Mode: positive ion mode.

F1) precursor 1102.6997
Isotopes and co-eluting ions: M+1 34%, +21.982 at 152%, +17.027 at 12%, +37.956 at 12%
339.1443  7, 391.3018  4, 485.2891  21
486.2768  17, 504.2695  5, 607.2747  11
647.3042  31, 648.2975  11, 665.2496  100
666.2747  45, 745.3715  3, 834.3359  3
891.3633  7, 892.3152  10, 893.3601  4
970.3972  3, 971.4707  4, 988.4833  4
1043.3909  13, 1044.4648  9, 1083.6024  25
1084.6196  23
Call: [M+H]+ of C60H92N8O11; a weak lead is Aureobasidin A, CCC(C)C1NC(=O)C2CCCN2C(=O)C(Cc2ccccc2)N(C)C(=O)C(Cc2ccccc2)NC(=O)C(C(C)C)N(C)C(=O)C(C(C)CC)OC(=O)C(C(C)(C)O)N(C)C(=O)C(CC(C)C)NC(=O)C(C(C)C)N(C)C1=O or something close to it. Likely class: Peptidomimetics. What was isolated is the M+1 isotope of that ion. Retention 0.5 min. Energy setting: 35.

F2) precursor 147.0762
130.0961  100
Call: Best ion formula, uncertain: C5H11N2O3+. Much of the strong signal is not assigned to this ion. The spectrum may be mixed. Retention 7.2 min. Energy setting: 35.

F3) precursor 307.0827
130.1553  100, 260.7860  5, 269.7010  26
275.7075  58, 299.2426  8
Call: Reads as multiply charged ion. Another ion of the same compound would help confirm this. Retention 11.3 min. Energy setting: 35.

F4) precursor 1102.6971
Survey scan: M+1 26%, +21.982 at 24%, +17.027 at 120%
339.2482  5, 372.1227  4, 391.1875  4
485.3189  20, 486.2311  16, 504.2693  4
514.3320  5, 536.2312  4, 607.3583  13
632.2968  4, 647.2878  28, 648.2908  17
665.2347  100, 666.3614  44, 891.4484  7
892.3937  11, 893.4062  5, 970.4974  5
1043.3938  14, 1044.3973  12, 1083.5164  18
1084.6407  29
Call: [M+H]+ of C60H92N8O11; a weak lead is Aureobasidin A, CCC(C)C1NC(=O)C2CCCN2C(=O)C(Cc2ccccc2)N(C)C(=O)C(Cc2ccccc2)NC(=O)C(C(C)C)N(C)C(=O)C(C(C)CC)OC(=O)C(C(C)(C)O)N(C)C(=O)C(CC(C)C)NC(=O)C(C(C)C)N(C)C1=O or something close to it. Likely class: Peptidomimetics. What was isolated is the M+1 isotope of that ion. Retention 13.2 min. Energy setting: 35.

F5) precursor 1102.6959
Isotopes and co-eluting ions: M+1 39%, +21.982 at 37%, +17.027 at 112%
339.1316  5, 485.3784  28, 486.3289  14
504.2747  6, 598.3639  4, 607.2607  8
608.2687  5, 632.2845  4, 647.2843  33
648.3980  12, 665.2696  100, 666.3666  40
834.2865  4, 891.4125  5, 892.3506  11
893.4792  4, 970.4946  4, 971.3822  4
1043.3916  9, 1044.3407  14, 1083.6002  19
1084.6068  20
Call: [M+H]+ of C60H92N8O11; a weak lead is Aureobasidin A, CCC(C)C1NC(=O)C2CCCN2C(=O)C(Cc2ccccc2)N(C)C(=O)C(Cc2ccccc2)NC(=O)C(C(C)C)N(C)C(=O)C(C(C)CC)OC(=O)C(C(C)(C)O)N(C)C(=O)C(CC(C)C)NC(=O)C(C(C)C)N(C)C1=O or something close to it. What was isolated is the M+1 isotope of that ion. Retention 13.6 min. Energy setting: 35.

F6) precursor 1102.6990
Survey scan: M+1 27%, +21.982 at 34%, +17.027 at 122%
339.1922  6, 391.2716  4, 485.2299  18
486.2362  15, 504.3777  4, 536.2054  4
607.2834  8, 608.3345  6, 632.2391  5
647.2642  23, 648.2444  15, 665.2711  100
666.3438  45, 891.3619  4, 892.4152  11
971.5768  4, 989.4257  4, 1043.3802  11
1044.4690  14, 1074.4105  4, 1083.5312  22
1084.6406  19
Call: [M+H]+ of C60H92N8O11; a weak lead is Aureobasidin A, CCC(C)C1NC(=O)C2CCCN2C(=O)C(Cc2ccccc2)N(C)C(=O)C(Cc2ccccc2)NC(=O)C(C(C)C)N(C)C(=O)C(C(C)CC)OC(=O)C(C(C)(C)O)N(C)C(=O)C(CC(C)C)NC(=O)C(C(C)C)N(C)C1=O or something close to it. What was isolated is the M+1 isotope of that ion. Retention 14.3 min. Energy setting: 35.

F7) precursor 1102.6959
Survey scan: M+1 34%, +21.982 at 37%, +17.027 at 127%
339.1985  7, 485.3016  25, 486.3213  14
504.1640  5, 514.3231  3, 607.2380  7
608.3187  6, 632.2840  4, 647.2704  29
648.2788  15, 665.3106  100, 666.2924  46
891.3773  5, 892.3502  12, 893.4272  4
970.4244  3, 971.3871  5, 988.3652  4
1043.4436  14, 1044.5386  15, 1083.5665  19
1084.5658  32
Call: [M+H]+ of C60H92N8O11; a weak lead is Aureobasidin A, CCC(C)C1NC(=O)C2CCCN2C(=O)C(Cc2ccccc2)N(C)C(=O)C(Cc2ccccc2)NC(=O)C(C(C)C)N(C)C(=O)C(C(C)CC)OC(=O)C(C(C)(C)O)N(C)C(=O)C(CC(C)C)NC(=O)C(C(C)C)N(C)C1=O or something close to it. What was isolated is the M+1 isotope of that ion. Retention 16.8 min. Energy setting: 35.

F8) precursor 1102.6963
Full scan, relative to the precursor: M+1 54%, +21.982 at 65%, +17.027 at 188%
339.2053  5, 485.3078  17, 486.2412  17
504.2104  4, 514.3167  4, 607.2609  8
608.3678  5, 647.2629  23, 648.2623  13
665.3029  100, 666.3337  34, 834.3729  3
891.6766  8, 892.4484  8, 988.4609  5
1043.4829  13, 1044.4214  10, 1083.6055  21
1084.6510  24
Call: [M+H]+ of C60H92N8O11; a weak lead is Aureobasidin A, CCC(C)C1NC(=O)C2CCCN2C(=O)C(Cc2ccccc2)N(C)C(=O)C(Cc2ccccc2)NC(=O)C(C(C)C)N(C)C(=O)C(C(C)CC)OC(=O)C(C(C)(C)O)N(C)C(=O)C(CC(C)C)NC(=O)C(C(C)C)N(C)C1=O or something close to it. What was isolated is the M+1 isotope of that ion. Retention 17.8 min. Energy setting: 35.

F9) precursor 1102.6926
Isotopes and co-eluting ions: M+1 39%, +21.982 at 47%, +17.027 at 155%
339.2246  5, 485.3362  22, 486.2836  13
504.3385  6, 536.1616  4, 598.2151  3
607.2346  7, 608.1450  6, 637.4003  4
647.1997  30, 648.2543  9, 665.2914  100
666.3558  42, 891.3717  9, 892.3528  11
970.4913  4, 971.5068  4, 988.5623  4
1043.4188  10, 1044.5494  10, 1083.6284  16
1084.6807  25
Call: [M+H]+ of C60H92N8O11; a weak lead is Aureobasidin A, CCC(C)C1NC(=O)C2CCCN2C(=O)C(Cc2ccccc2)N(C)C(=O)C(Cc2ccccc2)NC(=O)C(C(C)C)N(C)C(=O)C(C(C)CC)OC(=O)C(C(C)(C)O)N(C)C(=O)C(CC(C)C)NC(=O)C(C(C)C)N(C)C1=O or something close to it. What was isolated is the M+1 isotope of that ion. Retention 18.2 min. Energy setting: 35.

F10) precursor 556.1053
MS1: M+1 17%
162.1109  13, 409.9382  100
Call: Reads as inorganic or metal-containing ion. Retention 19.9 min. Energy setting: 35.

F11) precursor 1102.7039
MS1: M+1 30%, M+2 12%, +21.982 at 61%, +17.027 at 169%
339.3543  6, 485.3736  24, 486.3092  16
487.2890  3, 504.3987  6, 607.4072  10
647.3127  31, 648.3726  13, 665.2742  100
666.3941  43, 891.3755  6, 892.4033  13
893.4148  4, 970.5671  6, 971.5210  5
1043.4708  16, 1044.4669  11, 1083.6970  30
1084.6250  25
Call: [M+H]+ of C60H92N8O11; a weak lead is Aureobasidin A, CCC(C)C1NC(=O)C2CCCN2C(=O)C(Cc2ccccc2)N(C)C(=O)C(Cc2ccccc2)NC(=O)C(C(C)C)N(C)C(=O)C(C(C)CC)OC(=O)C(C(C)(C)O)N(C)C(=O)C(CC(C)C)NC(=O)C(C(C)C)N(C)C1=O or something close to it. What was isolated is the M+1 isotope of that ion. Retention 20.0 min. Energy setting: 35.

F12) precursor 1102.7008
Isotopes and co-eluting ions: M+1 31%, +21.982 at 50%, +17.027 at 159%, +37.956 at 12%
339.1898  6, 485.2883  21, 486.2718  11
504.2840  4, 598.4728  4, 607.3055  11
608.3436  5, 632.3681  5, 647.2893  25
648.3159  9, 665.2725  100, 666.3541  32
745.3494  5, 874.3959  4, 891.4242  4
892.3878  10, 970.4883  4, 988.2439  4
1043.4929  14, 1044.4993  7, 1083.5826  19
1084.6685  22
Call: [M+H]+ of C60H92N8O11; a weak lead is Aureobasidin A, CCC(C)C1NC(=O)C2CCCN2C(=O)C(Cc2ccccc2)N(C)C(=O)C(Cc2ccccc2)NC(=O)C(C(C)C)N(C)C(=O)C(C(C)CC)OC(=O)C(C(C)(C)O)N(C)C(=O)C(CC(C)C)NC(=O)C(C(C)C)N(C)C1=O or something close to it. What was isolated is the M+1 isotope of that ion. Retention 21.4 min. Energy setting: 35.

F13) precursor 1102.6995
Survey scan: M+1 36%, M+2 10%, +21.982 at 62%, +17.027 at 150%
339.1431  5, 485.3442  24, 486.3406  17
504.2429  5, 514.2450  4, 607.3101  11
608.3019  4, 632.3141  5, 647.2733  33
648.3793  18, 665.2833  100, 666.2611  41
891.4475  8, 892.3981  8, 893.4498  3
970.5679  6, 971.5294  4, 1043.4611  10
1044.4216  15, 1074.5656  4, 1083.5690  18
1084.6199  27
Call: [M+H]+ of C60H92N8O11; a weak lead is Aureobasidin A, CCC(C)C1NC(=O)C2CCCN2C(=O)C(Cc2ccccc2)N(C)C(=O)C(Cc2ccccc2)NC(=O)C(C(C)C)N(C)C(=O)C(C(C)CC)OC(=O)C(C(C)(C)O)N(C)C(=O)C(CC(C)C)NC(=O)C(C(C)C)N(C)C1=O or something close to it. What was isolated is the M+1 isotope of that ion. Retention 22.1 min. Energy setting: 35.

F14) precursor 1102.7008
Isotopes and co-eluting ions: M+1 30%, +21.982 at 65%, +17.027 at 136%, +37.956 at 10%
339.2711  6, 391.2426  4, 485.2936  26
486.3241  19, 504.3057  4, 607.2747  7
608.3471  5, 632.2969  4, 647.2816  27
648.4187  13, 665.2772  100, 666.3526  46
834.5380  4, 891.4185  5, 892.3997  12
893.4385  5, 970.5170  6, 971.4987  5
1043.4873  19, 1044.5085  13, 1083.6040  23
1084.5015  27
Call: [M+H]+ of C60H92N8O11; a weak lead is Aureobasidin A, CCC(C)C1NC(=O)C2CCCN2C(=O)C(Cc2ccccc2)N(C)C(=O)C(Cc2ccccc2)NC(=O)C(C(C)C)N(C)C(=O)C(C(C)CC)OC(=O)C(C(C)(C)O)N(C)C(=O)C(CC(C)C)NC(=O)C(C(C)C)N(C)C1=O or something close to it. What was isolated is the M+1 isotope of that ion. Retention 22.5 min. Energy setting: 35.

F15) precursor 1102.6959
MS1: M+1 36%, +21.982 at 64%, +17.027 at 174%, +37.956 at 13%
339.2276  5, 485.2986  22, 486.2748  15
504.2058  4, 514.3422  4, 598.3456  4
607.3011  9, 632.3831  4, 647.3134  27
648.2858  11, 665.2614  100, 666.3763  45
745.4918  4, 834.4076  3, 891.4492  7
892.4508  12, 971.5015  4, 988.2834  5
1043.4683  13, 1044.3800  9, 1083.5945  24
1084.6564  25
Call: [M+H]+ of C60H92N8O11; a weak lead is Aureobasidin A, CCC(C)C1NC(=O)C2CCCN2C(=O)C(Cc2ccccc2)N(C)C(=O)C(Cc2ccccc2)NC(=O)C(C(C)C)N(C)C(=O)C(C(C)CC)OC(=O)C(C(C)(C)O)N(C)C(=O)C(CC(C)C)NC(=O)C(C(C)C)N(C)C1=O or something close to it. What was isolated is the M+1 isotope of that ion. Retention 23.9 min. Energy setting: 35.

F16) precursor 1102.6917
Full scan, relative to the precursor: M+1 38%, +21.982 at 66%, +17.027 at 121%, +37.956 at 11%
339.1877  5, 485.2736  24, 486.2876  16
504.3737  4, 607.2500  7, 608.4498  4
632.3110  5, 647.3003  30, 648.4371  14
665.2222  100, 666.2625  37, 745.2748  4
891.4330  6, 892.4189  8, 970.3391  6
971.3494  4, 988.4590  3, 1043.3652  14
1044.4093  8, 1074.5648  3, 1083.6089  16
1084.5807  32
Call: [M+H]+ of C60H92N8O11; a weak lead is Aureobasidin A, CCC(C)C1NC(=O)C2CCCN2C(=O)C(Cc2ccccc2)N(C)C(=O)C(Cc2ccccc2)NC(=O)C(C(C)C)N(C)C(=O)C(C(C)CC)OC(=O)C(C(C)(C)O)N(C)C(=O)C(CC(C)C)NC(=O)C(C(C)C)N(C)C1=O or something close to it. Likely class: Peptidomimetics. What was isolated is the M+1 isotope of that ion. Retention 24.3 min. Energy setting: 35.

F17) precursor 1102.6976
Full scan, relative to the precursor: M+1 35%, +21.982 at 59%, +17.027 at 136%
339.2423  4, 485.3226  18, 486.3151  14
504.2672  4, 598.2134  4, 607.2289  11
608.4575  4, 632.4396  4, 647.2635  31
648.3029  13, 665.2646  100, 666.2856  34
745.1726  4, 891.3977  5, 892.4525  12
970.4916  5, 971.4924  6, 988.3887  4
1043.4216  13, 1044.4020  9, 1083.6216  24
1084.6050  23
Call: [M+H]+ of C60H92N8O11; a weak lead is Aureobasidin A, CCC(C)C1NC(=O)C2CCCN2C(=O)C(Cc2ccccc2)N(C)C(=O)C(Cc2ccccc2)NC(=O)C(C(C)C)N(C)C(=O)C(C(C)CC)OC(=O)C(C(C)(C)O)N(C)C(=O)C(CC(C)C)NC(=O)C(C(C)C)N(C)C1=O or something close to it. What was isolated is the M+1 isotope of that ion. Retention 25.7 min. Energy setting: 35.

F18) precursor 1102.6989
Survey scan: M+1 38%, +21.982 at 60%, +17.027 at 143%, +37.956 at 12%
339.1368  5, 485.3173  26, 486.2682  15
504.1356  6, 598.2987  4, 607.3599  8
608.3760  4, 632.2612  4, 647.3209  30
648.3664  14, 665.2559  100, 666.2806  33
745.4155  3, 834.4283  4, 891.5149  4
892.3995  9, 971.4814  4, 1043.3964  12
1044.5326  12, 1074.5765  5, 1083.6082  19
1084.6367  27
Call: [M+H]+ of C60H92N8O11; a weak lead is Aureobasidin A, CCC(C)C1NC(=O)C2CCCN2C(=O)C(Cc2ccccc2)N(C)C(=O)C(Cc2ccccc2)NC(=O)C(C(C)C)N(C)C(=O)C(C(C)CC)OC(=O)C(C(C)(C)O)N(C)C(=O)C(CC(C)C)NC(=O)C(C(C)C)N(C)C1=O or something close to it. What was isolated is the M+1 isotope of that ion. Retention 26.7 min. Energy setting: 35.

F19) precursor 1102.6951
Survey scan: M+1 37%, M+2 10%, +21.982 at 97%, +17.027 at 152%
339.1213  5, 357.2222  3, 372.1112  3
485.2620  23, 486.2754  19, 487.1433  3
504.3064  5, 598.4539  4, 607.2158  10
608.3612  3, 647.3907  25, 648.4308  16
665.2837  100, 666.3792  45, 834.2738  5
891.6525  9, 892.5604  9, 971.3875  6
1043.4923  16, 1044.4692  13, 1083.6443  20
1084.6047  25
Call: [M+H]+ of C60H92N8O11; a weak lead is Aureobasidin A, CCC(C)C1NC(=O)C2CCCN2C(=O)C(Cc2ccccc2)N(C)C(=O)C(Cc2ccccc2)NC(=O)C(C(C)C)N(C)C(=O)C(C(C)CC)OC(=O)C(C(C)(C)O)N(C)C(=O)C(CC(C)C)NC(=O)C(C(C)C)N(C)C1=O or something close to it. What was isolated is the M+1 isotope of that ion. Retention 27.1 min. Energy setting: 35.

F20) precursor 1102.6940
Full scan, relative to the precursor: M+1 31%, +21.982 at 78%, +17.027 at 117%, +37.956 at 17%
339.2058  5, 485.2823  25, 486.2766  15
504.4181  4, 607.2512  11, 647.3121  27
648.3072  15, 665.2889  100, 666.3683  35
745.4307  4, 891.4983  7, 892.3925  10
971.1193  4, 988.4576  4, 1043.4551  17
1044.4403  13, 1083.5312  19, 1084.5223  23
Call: [M+H]+ of C60H92N8O11; a weak lead is Aureobasidin A, CCC(C)C1NC(=O)C2CCCN2C(=O)C(Cc2ccccc2)N(C)C(=O)C(Cc2ccccc2)NC(=O)C(C(C)C)N(C)C(=O)C(C(C)CC)OC(=O)C(C(C)(C)O)N(C)C(=O)C(CC(C)C)NC(=O)C(C(C)C)N(C)C1=O or something close to it. What was isolated is the M+1 isotope of that ion. Retention 28.4 min. Energy setting: 35.

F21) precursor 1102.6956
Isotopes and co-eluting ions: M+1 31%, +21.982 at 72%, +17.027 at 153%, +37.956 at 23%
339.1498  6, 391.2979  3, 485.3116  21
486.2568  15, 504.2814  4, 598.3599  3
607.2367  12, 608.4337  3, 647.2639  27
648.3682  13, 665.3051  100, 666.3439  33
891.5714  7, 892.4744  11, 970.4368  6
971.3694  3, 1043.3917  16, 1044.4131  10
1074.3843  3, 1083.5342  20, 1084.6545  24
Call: [M+H]+ of C60H92N8O11; a weak lead is Aureobasidin A, CCC(C)C1NC(=O)C2CCCN2C(=O)C(Cc2ccccc2)N(C)C(=O)C(Cc2ccccc2)NC(=O)C(C(C)C)N(C)C(=O)C(C(C)CC)OC(=O)C(C(C)(C)O)N(C)C(=O)C(CC(C)C)NC(=O)C(C(C)C)N(C)C1=O or something close to it. What was isolated is the M+1 isotope of that ion. Retention 29.2 min. Energy setting: 35.

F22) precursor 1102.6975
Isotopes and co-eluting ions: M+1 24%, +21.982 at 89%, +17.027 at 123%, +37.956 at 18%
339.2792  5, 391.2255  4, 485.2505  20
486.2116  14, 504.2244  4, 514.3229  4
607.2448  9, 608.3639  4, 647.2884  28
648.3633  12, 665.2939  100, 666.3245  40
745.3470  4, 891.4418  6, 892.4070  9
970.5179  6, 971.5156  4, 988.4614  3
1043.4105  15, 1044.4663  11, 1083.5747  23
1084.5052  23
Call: [M+H]+ of C60H92N8O11; a weak lead is Aureobasidin A, CCC(C)C1NC(=O)C2CCCN2C(=O)C(Cc2ccccc2)N(C)C(=O)C(Cc2ccccc2)NC(=O)C(C(C)C)N(C)C(=O)C(C(C)CC)OC(=O)C(C(C)(C)O)N(C)C(=O)C(CC(C)C)NC(=O)C(C(C)C)N(C)C1=O or something close to it. What was isolated is the M+1 isotope of that ion. Retention 29.6 min. Energy setting: 35.

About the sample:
Organism listed for the study: Brassica oleracea var. capitata
MS platform: LTQ-FT (Thermo Fisher Scientific)
This injection: cultivar: Teruyoshi; organism: Brassica oleracea var. capitata; tissue: leaf
Dataset: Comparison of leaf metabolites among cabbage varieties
